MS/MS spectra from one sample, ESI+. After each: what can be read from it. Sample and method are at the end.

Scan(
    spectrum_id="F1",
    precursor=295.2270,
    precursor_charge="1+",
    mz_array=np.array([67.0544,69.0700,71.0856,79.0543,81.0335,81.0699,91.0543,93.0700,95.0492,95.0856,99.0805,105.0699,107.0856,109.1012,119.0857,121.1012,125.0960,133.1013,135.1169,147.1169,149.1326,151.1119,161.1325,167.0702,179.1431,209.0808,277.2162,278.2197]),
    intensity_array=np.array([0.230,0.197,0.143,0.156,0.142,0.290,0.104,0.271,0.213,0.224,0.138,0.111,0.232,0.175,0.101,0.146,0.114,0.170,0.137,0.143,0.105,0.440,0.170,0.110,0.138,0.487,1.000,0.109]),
    label=["C5H7+","C5H9+","C5H11+","C6H7+","C5H5O+","C6H9+","C7H7+","C7H9+","C6H7O+","C7H11+","C6H11O+ loss of C12H20O2","C8H9+ loss of C10H22O3","C8H11+ loss of C10H20O3","C8H13+ loss of C10H18O3","C9H11+ loss of C9H20O3","C9H13+ loss of C9H18O3","C8H13O+ loss of C10H18O2","C10H13+ loss of C8H18O3","C10H15+ loss of C8H16O3","C11H15+ loss of C7H16O3","C11H17+ loss of C7H14O3","C10H15O+ loss of C8H16O2","C12H17+ loss of C6H14O3","C9H11O3+ loss of C9H20","C12H19O+ loss of C6H12O2","","C18H29O2+ loss of H2O",""]
)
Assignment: Tentatively the lipid FA 18:3;O (C18H30O3, [M+H]+). Observed at 2.8 min.

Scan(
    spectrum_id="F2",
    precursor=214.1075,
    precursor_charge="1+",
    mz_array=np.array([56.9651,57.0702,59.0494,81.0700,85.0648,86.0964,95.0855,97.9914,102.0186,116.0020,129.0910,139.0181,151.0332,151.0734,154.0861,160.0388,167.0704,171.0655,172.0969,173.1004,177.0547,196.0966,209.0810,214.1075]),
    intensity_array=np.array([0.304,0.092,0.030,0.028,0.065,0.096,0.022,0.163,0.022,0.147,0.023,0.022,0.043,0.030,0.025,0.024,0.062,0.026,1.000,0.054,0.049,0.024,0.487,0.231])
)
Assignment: Ion C10H16NO4+, likely [M+H]+ of C10H15NO4; structure open. Observed at 2.8 min.

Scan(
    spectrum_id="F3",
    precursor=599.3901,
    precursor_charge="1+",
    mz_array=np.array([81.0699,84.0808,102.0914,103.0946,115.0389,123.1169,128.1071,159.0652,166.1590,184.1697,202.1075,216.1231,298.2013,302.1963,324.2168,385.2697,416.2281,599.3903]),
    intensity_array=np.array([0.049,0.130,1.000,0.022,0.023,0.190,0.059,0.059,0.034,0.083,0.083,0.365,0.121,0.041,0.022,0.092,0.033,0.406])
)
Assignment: Tentative formulas, best first: C31H55N2O9+, score 0.65. Assuming C31H55N2O9+: fragment formulas: 385.2697 C20H37N2O5+, 302.1963 C15H28NO5+, 298.2013 C16H28NO4+, 216.1231 C10H18NO4+, 202.1075 C9H16NO4+, 184.1697 C11H22NO+, 159.0652 C7H11O4+, 128.1071 C7H14NO+, 123.1169 C9H15+, 102.0914 C5H12NO+, 84.0808 C5H10N+, 81.0699 C6H9+. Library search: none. Observed at 2.9 min.

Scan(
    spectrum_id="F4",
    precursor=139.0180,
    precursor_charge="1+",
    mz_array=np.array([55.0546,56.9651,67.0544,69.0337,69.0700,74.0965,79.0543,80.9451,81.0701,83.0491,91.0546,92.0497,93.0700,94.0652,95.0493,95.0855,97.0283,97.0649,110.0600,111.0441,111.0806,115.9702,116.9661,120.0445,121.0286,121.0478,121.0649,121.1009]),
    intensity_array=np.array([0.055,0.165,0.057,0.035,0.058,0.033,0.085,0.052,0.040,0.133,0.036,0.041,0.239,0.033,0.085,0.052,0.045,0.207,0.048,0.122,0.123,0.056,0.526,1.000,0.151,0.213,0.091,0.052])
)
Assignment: Small ions: 55.0546 C4H7+. No confident formula. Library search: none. Observed at 2.9 min.

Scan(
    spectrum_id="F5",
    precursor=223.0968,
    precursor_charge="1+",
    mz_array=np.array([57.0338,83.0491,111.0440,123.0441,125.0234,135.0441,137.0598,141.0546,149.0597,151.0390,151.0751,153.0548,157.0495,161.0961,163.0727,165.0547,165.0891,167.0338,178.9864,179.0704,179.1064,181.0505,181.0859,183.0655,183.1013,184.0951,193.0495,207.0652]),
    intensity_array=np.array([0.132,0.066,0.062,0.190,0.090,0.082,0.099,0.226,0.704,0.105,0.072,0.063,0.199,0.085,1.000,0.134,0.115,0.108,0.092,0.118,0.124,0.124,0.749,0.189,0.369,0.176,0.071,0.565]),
    label=["C3H5O+ loss of C9H10O3","C5H7O+ loss of C7H8O3","C6H7O2+ loss of C6H8O2","C7H7O2+ loss of C5H8O2","C6H5O3+ loss of C6H10O","C8H7O2+ loss of C4H8O2","C8H9O2+ loss of C4H6O2","C7H9O3+ loss of C5H6O","C9H9O2+ loss of C3H6O2","C8H7O3+ loss of C4H8O","C9H11O2+ loss of C3H4O2","C8H9O3+ loss of C4H6O","C7H9O4+ loss of C5H6","C11H13O+ loss of CH2O3","","C9H9O3+ loss of C3H6O","","C8H7O4+ loss of C4H8","","C10H11O3+ loss of C2H4O","C11H15O2+ loss of CO2","C9H9O4+ loss of C3H6","C10H13O3+ loss of C2H2O","C9H11O4+ loss of C3H4","","","C10H9O4+ loss of C2H6","C11H11O4+ loss of CH4"]
)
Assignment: Ion formula probably C12H15O4+. Observed at 2.9 min.

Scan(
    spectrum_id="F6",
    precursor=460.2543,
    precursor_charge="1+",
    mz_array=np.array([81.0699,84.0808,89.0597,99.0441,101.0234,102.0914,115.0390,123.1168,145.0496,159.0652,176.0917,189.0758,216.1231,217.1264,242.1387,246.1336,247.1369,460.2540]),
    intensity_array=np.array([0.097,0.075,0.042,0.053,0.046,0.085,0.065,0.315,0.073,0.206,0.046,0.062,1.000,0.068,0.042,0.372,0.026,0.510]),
    label=["C6H9+","C5H10N+","C4H9O2+","C5H7O2+","C4H5O3+","C5H12NO+","C5H7O3+","C9H15+","C6H9O4+","C7H11O4+","C7H14NO4+","C8H13O5+","C10H18NO4+","","C12H20NO4+","C11H20NO5+","","C22H38NO9+ precursor"]
)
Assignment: Ion formula probably C22H38NO9+. Observed at 3.0 min.

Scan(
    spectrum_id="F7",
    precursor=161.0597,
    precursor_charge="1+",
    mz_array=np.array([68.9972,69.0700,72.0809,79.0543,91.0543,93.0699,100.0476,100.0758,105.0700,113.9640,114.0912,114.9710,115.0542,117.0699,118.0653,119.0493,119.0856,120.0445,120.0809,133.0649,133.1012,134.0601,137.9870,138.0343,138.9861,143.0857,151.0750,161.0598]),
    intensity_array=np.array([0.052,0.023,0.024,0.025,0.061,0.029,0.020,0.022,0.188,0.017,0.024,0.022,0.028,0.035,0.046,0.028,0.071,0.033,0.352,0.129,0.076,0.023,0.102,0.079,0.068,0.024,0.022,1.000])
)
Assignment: Losses from the precursor: CO to 133.0649. Small ions: 117.0699 C9H9+, 115.0542 C9H7+, 114.0912 C6H12NO+, 105.0700 C8H9+, 100.0758 C5H10NO+, 91.0543 C7H7+, 79.0543 C6H7+, 72.0809 C4H10N+. Possible markers: 91.0543 (benzyl or tropylium). No confident formula. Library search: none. Observed at 3.3 min.

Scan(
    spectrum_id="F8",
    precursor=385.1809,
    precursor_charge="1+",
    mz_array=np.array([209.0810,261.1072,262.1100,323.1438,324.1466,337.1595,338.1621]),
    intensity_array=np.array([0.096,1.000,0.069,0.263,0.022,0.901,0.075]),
    label=["","","","C11H20N6NaO4+ loss of C2H6O2","","C12H22N6NaO4+ loss of CH4O2",""]
)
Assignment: Ion formula probably C13H26N6NaO6+. Observed at 3.4 min.
Chance of each structure for C13H26N6O6 [M+Na]+: COCN(COC)c1nc(N(CO)CO)nc(N(COC)COC)n1, p=0.32; COCN(CO)c1nc(N(CO)COC)nc(N(COC)COC)n1, p=0.12; something else, p=0.56

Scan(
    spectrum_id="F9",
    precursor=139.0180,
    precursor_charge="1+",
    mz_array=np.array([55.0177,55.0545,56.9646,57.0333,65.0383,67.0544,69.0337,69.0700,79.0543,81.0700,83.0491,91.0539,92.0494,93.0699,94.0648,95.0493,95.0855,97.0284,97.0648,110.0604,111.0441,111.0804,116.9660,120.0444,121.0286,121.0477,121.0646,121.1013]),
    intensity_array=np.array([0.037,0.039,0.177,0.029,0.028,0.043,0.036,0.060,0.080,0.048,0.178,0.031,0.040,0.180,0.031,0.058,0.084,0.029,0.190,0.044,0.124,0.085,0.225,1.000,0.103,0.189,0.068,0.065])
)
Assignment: No confident formula. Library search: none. Observed at 3.6 min.

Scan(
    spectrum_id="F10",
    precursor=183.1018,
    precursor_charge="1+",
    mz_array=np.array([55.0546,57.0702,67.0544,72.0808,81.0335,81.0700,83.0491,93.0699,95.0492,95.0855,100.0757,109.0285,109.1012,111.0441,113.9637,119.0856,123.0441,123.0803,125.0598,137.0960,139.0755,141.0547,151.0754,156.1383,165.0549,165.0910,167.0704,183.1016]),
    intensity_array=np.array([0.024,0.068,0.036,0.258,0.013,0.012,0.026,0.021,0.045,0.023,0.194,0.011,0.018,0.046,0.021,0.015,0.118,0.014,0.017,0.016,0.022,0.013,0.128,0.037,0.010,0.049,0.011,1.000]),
    label=["C4H7+ loss of C6H8O3","C4H9+ loss of C6H6O3","C5H7+ loss of C5H8O3","","C5H5O+ loss of C5H10O2","C6H9+ loss of C4H6O3","C5H7O+ loss of C5H8O2","C7H9+ loss of C3H6O3","C6H7O+ loss of C4H8O2","C7H11+ loss of C3H4O3","","C6H5O2+ loss of C4H10O","C8H13+ loss of C2H2O3","C6H7O2+ loss of C4H8O","","C9H11+ loss of CH2O2 + H2O","C7H7O2+ loss of C3H8O","C8H11O+ loss of C2H4O2","C7H9O2+ loss of C3H6O","C9H13O+ loss of CH2O2","C8H11O2+ loss of C2H4O","C7H9O3+ loss of C3H6","C9H11O2+ loss of CH4O","","","C10H13O2+ loss of H2O","C9H11O3+ loss of CH4","C10H15O3+ precursor"]
)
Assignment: Composition C10H15O3+; not identified further. Observed at 3.6 min.

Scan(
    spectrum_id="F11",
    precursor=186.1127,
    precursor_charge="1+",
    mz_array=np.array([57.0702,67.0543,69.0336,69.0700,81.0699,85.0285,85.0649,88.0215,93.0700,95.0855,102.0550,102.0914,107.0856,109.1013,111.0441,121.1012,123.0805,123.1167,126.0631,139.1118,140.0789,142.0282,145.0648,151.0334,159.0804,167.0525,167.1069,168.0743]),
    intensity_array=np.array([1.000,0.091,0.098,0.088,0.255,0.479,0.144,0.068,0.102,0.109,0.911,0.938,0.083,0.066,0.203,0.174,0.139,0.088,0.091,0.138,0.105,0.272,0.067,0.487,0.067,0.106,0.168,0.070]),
    label=["C4H9+ loss of C5H7NO3","C5H7+ loss of C4H9NO3","C4H5O+ loss of C5H11NO2","C5H9+ loss of C4H7NO3","C6H9+ loss of C3H7NO3","C4H5O2+ loss of C5H11NO","C5H9O+ loss of C4H7NO2","","C7H9+ loss of C2H7NO3","C7H11+ loss of C2H5NO3","C4H8NO2+ loss of C5H8O","C5H12NO+ loss of C4H4O2","C8H11+ loss of CH5NO3","C8H13+ loss of CH3NO3","C6H7O2+ loss of C3H9NO","","C8H11O+ loss of CH5NO2","","","","","","","","","","",""]
)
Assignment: Ion C9H16NO3+, likely [M+H]+ of C9H15NO3; structure open. Observed at 3.7 min.
Chance of each structure for C9H15NO3 [M+H]+: CC(=O)CC(=O)NC(=O)CC(C)C (in silico), p=0.07; 2-methyl-N-(3-oxobutanoyl)butanamide, CCC(C)C(=O)NC(=O)CC(C)=O, p=0.06; N-(3-oxobutanoyl)pentanamide, CCCCC(=O)NC(=O)CC(C)=O, p=0.04; something else, p=0.83

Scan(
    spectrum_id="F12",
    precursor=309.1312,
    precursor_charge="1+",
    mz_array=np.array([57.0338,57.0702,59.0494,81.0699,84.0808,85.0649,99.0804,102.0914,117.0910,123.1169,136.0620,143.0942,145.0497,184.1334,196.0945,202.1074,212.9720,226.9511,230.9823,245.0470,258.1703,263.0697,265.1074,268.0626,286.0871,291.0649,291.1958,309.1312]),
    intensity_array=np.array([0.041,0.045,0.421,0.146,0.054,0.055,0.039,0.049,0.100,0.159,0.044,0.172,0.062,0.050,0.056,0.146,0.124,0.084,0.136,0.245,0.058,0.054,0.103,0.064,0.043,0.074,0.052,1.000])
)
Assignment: Small ions: 145.0497 C6H9O4+, 136.0620 C5H6N5+, 123.1169 C9H15+, 117.0910 C6H13O2+, 102.0914 C5H12NO+, 99.0804 C6H11O+, 85.0649 C5H9O+, 84.0808 C5H10N+, 81.0699 C6H9+, 59.0494 C3H7O+, 57.0702 C4H9+, 57.0338 C3H5O+. No confident formula. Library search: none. Observed at 3.7 min.

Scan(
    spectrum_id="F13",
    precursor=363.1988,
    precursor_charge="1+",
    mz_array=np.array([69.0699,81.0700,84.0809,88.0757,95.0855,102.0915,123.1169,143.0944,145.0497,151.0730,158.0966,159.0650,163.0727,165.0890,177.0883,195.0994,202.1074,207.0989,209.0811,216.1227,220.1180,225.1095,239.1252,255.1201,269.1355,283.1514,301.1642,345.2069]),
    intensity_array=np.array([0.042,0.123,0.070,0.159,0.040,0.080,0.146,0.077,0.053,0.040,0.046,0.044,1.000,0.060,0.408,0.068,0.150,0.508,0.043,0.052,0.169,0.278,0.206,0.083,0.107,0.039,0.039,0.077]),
    label=["C5H9+","C6H9+","C5H10N+","C4H10NO+","","C5H12NO+","C9H15+","","C6H9O4+","","","C7H11O4+","C6H7N6+","C6H9N6+ loss of C7H18O6","C7H9N6+ loss of C6H18O6","C7H11N6O+ loss of C6H16O5","C9H16NO4+ loss of C4H11N5O2","","","C10H18NO4+ loss of C3H9N5O2","C9H18NO5+ loss of C4H9N5O","","","","C10H17N6O3+ loss of C3H10O3","","",""]
)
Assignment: Ion C13H27N6O6+, likely [M+H]+ of C13H26N6O6; structure open. Class: Organonitrogen compounds. Observed at 3.7 min.
Chance of each structure for C13H26N6O6 [M+H]+: COCN(CO)c1nc(N(CO)COC)nc(N(COC)COC)n1, p=0.46; COCN(COC)c1nc(N(CO)CO)nc(N(COC)COC)n1, p=0.23; something else, p=0.31

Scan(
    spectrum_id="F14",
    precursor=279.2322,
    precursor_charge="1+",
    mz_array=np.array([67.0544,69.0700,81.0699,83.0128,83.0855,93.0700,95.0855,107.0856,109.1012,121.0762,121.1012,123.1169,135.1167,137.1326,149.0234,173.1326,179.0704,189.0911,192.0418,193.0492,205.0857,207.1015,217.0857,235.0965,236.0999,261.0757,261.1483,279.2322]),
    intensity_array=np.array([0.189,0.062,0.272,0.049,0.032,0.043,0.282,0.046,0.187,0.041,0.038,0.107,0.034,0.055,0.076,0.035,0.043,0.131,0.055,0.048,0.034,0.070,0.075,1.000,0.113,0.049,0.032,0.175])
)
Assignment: Composition C18H31O2+; not identified further. Observed at 3.7 min.

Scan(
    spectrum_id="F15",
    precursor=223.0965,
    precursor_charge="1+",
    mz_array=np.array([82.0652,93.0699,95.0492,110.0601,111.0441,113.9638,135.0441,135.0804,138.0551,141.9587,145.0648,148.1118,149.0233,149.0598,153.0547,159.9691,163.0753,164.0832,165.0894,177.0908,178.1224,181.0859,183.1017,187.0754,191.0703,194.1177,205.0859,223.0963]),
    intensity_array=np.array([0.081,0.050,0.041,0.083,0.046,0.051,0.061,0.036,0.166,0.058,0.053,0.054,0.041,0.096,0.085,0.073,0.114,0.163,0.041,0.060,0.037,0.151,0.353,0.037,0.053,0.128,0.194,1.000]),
    label=["","C7H9+ loss of C5H6O4","C6H7O+ loss of C6H8O3","","C6H7O2+ loss of C6H8O2","","C8H7O2+ loss of C4H8O2","C9H11O+ loss of C3H4O3","","","C10H9O+ loss of C2H6O3","","C8H5O3+ loss of C4H10O","C9H9O2+ loss of C3H6O2","C8H9O3+ loss of C4H6O","","C10H11O2+ loss of C2H4O2","C10H12O2+•","","C11H13O2+ loss of CH2O2","","C10H13O3+ loss of C2H2O","","C12H11O2+ loss of 2 H2O","C11H11O3+ loss of CH4O","","C12H13O3+ loss of H2O","C12H15O4+ precursor"]
)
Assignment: Ion C12H15O4+, likely [M+H]+ of C12H14O4; structure open. Observed at 3.8 min.

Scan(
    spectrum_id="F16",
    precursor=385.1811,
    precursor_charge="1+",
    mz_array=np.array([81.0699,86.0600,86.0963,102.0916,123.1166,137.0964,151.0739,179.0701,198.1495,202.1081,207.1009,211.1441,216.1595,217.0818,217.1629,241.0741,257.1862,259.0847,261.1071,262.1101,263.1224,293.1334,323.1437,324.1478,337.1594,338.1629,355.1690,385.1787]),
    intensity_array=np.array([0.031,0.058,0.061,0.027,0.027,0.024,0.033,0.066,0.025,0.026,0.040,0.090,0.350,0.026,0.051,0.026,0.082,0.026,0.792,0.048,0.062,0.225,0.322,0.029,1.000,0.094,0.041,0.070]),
    label=["","C4H8NO+","C5H12N+","","","","","","","","","C11H19N2O2+ loss of C2H7N4NaO4","","","","","","","C8H15N5O5+•","","","C10H18N6NaO3+ loss of C3H8O3","C11H20N6NaO4+ loss of C2H6O2","","C12H22N6NaO4+ loss of CH4O2","","C12H24N6NaO5+ loss of CH2O","C13H26N6NaO6+ precursor"]
)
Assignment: Ion formula probably C13H26N6NaO6+. Observed at 3.8 min.
Chance of each structure for C13H26N6O6 [M+Na]+: COCN(COC)c1nc(N(CO)CO)nc(N(COC)COC)n1, p=0.32; COCN(CO)c1nc(N(CO)COC)nc(N(COC)COC)n1, p=0.12; something else, p=0.56

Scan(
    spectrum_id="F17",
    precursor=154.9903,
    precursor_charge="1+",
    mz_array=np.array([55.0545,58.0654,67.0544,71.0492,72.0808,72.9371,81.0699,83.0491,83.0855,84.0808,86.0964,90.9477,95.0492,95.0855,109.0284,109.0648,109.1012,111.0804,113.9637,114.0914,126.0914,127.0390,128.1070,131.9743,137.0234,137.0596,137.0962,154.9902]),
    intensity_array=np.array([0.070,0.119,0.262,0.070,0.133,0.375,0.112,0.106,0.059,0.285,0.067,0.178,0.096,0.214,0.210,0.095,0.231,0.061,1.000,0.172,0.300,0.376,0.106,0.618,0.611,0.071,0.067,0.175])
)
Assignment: Probably not a sample metabolite as such: iron adduct ion, FeC4H7N2O+. Observed at 3.8 min.

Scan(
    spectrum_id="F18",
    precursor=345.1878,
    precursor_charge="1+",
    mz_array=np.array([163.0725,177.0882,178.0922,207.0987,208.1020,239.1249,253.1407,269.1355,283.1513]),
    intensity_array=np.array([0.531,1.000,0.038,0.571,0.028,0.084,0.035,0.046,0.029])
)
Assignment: Tentative formulas, best first: C15H30NaO7+, score 0.12. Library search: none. Observed at 3.8 min.

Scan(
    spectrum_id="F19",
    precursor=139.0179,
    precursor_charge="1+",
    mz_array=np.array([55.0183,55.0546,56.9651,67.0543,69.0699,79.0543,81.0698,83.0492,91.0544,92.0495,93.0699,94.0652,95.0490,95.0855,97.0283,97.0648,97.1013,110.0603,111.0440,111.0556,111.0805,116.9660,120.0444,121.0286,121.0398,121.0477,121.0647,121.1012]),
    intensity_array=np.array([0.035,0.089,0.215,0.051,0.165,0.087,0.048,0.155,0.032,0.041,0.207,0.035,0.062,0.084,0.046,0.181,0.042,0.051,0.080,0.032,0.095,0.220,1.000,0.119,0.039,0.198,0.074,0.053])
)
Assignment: Probably not a sample metabolite as such: calcium adduct ion, CaC4H7N2O+. A better scan would help confirm this. Observed at 3.9 min.

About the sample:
Source: Alternaria
MS platform: Q Exactive
Extract: ethyl acetate
Time: 3 weeks
Method: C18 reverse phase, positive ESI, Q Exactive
Material: fungal culture extract
Study: Chemical and Genetic Fungal Diversity
